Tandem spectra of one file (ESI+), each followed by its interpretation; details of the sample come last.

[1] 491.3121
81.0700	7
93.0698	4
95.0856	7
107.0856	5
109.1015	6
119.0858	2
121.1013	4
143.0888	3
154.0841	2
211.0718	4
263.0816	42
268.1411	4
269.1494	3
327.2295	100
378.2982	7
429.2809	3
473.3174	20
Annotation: Fragments with one fitting formula: 109.1015 C8H13+, 107.0856 C8H11+, 95.0856 C7H11+, 81.0700 C6H9+. RT = 396 s

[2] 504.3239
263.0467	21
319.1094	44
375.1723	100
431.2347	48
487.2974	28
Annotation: [M+NH4]+ of C29H43O4P; best candidate, uncertain: CC(C)(C)c1cc2c(c(C(C)(C)C)c1)OP(=O)(O)Oc1c(cc(C(C)(C)C)cc1C(C)(C)C)C2. RT = 397 s.
Fragment ions: 487.2974: C29H44O4P+ (loss of NH3) | 431.2347: C25H36O4P+ (loss of C4H11N) | 375.1723: C21H28O4P+ (loss of C8H19N) | 319.1094: C17H20O4P+ (loss of C12H27N) | 263.0467: C13H12O4P+
Ranked candidates for C29H43O4P [M+NH4]+: CC(C)(C)c1cc2c(c(C(C)(C)C)c1)OP(=O)(O)Oc1c(cc(C(C)(C)C)cc1C(C)(C)C)C2, p=0.63 | other, p=0.37

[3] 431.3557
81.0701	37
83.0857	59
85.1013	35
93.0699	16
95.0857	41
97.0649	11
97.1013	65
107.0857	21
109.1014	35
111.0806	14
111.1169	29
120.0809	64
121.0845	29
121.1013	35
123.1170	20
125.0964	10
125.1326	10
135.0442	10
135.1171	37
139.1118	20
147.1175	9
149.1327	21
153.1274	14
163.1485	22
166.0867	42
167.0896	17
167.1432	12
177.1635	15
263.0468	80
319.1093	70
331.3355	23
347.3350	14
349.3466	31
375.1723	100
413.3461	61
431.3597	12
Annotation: Neutral losses: H2O to 413.3461. Fragments with one fitting formula: 167.1432 C11H19O+, 166.0867 C9H12NO2+, 163.1485 C12H19+, 153.1274 C10H17O+, 149.1327 C11H17+, 147.1175 C11H15+, 139.1118 C9H15O+, 135.1171 C10H15+, 125.1326 C9H17+, 125.0964 C8H13O+, 123.1170 C9H15+, 121.1013 C9H13+, 120.0809 C8H10N+, 111.1169 C8H15+, 111.0806 C7H11O+, 109.1014 C8H13+, 107.0857 C8H11+, 97.1013 C7H13+, 97.0649 C6H9O+, 95.0857 C7H11+, 93.0699 C7H9+, 85.1013 C6H13+, 83.0857 C6H11+, 81.0701 C6H9+. Possible markers: 120.0809 (phenylalanine immonium). RT = 399 s

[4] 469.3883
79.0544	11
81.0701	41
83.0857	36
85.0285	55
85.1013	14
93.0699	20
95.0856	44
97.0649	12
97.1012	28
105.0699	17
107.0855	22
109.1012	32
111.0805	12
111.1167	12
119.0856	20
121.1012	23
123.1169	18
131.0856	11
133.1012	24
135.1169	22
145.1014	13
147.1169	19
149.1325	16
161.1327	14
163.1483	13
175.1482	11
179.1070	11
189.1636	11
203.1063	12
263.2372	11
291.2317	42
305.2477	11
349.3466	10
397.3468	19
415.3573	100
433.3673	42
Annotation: Ion formula probably C28H53O5+. A better scan would help confirm this. RT = 400 s.
Fragment ions: 433.3673: C28H49O3+ (loss of 2 H2O) | 415.3573: C28H47O2+ (loss of 3 H2O) | 397.3468: C28H45O+ (loss of H8O4) | 349.3466: C24H45O+ (loss of C4H8O4) | 263.2372: C18H31O+ | 203.1063: C13H15O2+ | 189.1636: C14H21+ | 179.1070: C11H15O2+ | 175.1482: C13H19+ | 163.1483: C12H19+ | 161.1327: C12H17+ | 149.1325: C11H17+ | 147.1169: C11H15+ | 145.1014: C11H13+ | 135.1169: C10H15+ | 133.1012: C10H13+ | 131.0856: C10H11+ | 123.1169: C9H15+ | 121.1012: C9H13+ | 119.0856: C9H11+ | 111.1167: C8H15+ | 111.0805: C7H11O+ | 109.1012: C8H13+ | 107.0855: C8H11+ | 105.0699: C8H9+ | 97.1012: C7H13+ | 97.0649: C6H9O+ | 95.0856: C7H11+ | 93.0699: C7H9+ | 85.1013: C6H13+ | 85.0285: C4H5O2+ | 83.0857: C6H11+ | 81.0701: C6H9+ | 79.0544: C6H7+

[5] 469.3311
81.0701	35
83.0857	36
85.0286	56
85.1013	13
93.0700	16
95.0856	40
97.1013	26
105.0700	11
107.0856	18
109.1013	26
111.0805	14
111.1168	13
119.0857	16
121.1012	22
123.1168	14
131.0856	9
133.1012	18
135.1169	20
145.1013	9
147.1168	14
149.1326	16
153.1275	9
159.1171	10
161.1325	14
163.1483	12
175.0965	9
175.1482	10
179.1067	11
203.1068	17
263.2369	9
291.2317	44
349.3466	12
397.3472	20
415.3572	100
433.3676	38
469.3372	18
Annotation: Ion formula probably C30H45O4+. This ion alone may not settle the call. RT = 400 s.
Fragment ions: 469.3372: precursor | 397.3472: C28H45O+ (loss of C2O3) | 291.2317: C19H31O2+ (loss of C11H14O2) | 263.2369: C18H31O+ | 203.1068: C13H15O2+ | 179.1067: C11H15O2+ | 175.1482: C13H19+ | 175.0965: C8H15O4+ | 163.1483: C12H19+ | 161.1325: C12H17+ | 159.1171: C12H15+ | 153.1275: C10H17O+ | 149.1326: C11H17+ | 147.1168: C11H15+ | 145.1013: C11H13+ | 135.1169: C10H15+ | 133.1012: C10H13+ | 131.0856: C10H11+ | 123.1168: C9H15+ | 121.1012: C9H13+ | 119.0857: C9H11+ | 111.1168: C8H15+ | 111.0805: C7H11O+ | 109.1013: C8H13+ | 107.0856: C8H11+ | 105.0700: C8H9+ | 97.1013: C7H13+ | 95.0856: C7H11+ | 93.0700: C7H9+ | 85.1013: C6H13+ | 85.0286: C4H5O2+ | 83.0857: C6H11+ | 81.0701: C6H9+

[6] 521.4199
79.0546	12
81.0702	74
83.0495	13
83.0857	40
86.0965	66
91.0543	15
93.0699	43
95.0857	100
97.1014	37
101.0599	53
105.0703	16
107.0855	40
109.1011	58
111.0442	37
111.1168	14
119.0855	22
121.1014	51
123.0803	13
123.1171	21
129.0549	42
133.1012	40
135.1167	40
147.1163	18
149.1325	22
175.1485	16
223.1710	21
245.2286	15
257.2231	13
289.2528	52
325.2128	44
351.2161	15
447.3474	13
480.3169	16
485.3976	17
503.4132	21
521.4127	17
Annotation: Fragments with one fitting formula: 149.1325 C11H17+, 147.1163 C11H15+, 135.1167 C10H15+, 133.1012 C10H13+, 129.0549 C6H9O3+, 123.1171 C9H15+, 123.0803 C8H11O+, 121.1014 C9H13+, 119.0855 C9H11+, 111.1168 C8H15+, 111.0442 C6H7O2+, 109.1011 C8H13+, 107.0855 C8H11+, 105.0703 C8H9+, 101.0599 C5H9O2+, 97.1014 C7H13+, 95.0857 C7H11+, 93.0699 C7H9+, 91.0543 C7H7+, 86.0965 C5H12N+, 83.0857 C6H11+, 83.0495 C5H7O+, 81.0702 C6H9+, 79.0546 C6H7+. Possible markers: 91.0543 (benzyl or tropylium), 86.0965 (leucine or isoleucine immonium). RT = 401 s

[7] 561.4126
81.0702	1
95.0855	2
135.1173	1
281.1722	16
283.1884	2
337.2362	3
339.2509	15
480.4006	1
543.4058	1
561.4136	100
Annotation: Likely formula C32H58O6 ([M+Na]+, ion C32H58NaO6+). This ion alone may not settle the call. RT = 402 s.
Fragment ions: 561.4136: precursor | 339.2509: C18H36NaO4+ | 337.2362: C18H34NaO4+ | 283.1884: C14H28NaO4+ | 281.1722: C14H26NaO4+ | 95.0855: C7H11+

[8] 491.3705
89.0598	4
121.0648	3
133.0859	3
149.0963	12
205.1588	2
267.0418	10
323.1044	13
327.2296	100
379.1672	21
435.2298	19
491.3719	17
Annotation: Ion formula probably C28H52NaO5+. A better scan would help confirm this. Much of the strong signal is not assigned to this ion. RT = 402 s

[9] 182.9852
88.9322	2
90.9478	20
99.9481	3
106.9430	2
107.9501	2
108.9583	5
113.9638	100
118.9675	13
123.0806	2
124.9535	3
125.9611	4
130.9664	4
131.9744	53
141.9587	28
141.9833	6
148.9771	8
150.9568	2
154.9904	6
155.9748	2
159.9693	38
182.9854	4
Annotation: Likely inorganic or metal-containing ion. RT = 406 s

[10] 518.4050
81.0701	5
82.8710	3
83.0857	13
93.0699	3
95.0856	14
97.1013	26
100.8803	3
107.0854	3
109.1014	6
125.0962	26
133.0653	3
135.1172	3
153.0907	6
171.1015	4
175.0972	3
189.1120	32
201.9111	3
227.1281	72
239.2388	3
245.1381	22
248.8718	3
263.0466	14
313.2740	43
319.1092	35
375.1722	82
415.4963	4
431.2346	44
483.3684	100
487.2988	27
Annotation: Neutral losses: H2O + NH3 to 483.3684. Fragments with one fitting formula: 125.0962 C8H13O+, 109.1014 C8H13+, 97.1013 C7H13+, 95.0856 C7H11+, 83.0857 C6H11+. RT = 410 s

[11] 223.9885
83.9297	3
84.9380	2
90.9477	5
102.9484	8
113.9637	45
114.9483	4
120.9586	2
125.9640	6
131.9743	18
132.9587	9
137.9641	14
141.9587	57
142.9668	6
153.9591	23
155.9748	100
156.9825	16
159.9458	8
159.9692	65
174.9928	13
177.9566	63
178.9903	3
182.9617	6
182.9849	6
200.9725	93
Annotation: Likely inorganic or metal-containing ion. RT = 410 s

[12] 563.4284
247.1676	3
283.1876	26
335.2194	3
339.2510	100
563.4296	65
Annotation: Ion formula probably C32H60NaO6+. RT = 412 s.
Fragment ions: 563.4296: precursor | 339.2510: C18H36NaO4+ | 283.1876: C14H28NaO4+

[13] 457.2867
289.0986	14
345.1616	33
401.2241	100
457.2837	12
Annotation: Likely formula C28H41O3P ([M+H]+, ion C28H42O3P+). RT = 419 s.
Fragment ions: 457.2837: precursor | 401.2241: C24H34O3P+ (loss of C4H8) | 345.1616: C20H26O3P+ (loss of C8H16) | 289.0986: C16H18O3P+ (loss of C12H24)
Ranked candidates for C28H41O3P [M+H]+: CC(C)(C)c1cc(C(C)(C)C)c2op(O)oc3c(C(C)(C)C)cc(C(C)(C)C)cc3c2c1, p=0.27 | other, p=0.73

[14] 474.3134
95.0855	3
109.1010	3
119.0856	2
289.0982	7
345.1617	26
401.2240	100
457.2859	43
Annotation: Ion formula probably C28H45NO3P+. A better scan would help confirm this. RT = 419 s.
Fragment ions: 457.2859: C28H42O3P+ (loss of NH3) | 401.2240: C24H34O3P+ (loss of C4H11N) | 345.1617: C20H26O3P+ (loss of C8H19N) | 289.0982: C16H18O3P+ (loss of C12H27N)

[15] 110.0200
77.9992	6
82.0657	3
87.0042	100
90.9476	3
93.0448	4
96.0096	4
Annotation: Probably not a sample metabolite as such: magnesium adduct ion, MgC2H4N3O+. A better scan would help confirm this. RT = 427 s

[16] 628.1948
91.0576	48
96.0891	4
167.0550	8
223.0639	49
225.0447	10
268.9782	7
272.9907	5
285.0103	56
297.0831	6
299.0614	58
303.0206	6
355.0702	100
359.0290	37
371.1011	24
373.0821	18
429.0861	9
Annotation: Likely siloxane background ion. RT = 429 s

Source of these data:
Organism: Homo sapiens
Mass spectrometer: Q Exactive
This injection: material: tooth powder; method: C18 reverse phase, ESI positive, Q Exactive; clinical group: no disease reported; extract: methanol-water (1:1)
Data set: phase2 1000 teeth
